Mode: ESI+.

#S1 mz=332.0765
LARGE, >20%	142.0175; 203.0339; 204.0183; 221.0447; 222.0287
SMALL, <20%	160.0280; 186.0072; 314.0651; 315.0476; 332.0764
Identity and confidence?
Likely calcium adduct ion: CaC10H21O8Na+. Retention 0.3 min.

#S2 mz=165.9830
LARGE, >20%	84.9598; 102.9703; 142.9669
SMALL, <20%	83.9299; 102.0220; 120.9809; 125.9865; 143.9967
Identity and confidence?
Reads as inorganic or metal-containing ion. Retention 0.3 min.

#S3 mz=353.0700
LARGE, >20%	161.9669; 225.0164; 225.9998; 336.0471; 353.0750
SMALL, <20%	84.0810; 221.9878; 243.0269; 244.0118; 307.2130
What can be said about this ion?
Likely iron adduct ion: FeC10H23N3O5S+. Retention 0.3 min.

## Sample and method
Source given for the study: food fermentation metagenome
Acquired on: Q Exactive
Preparation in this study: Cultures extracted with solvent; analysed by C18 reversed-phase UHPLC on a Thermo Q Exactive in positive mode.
Method: C18 RP-UHPLC positive, Q Exactive
Data set: cheese cultures - Jan 2018
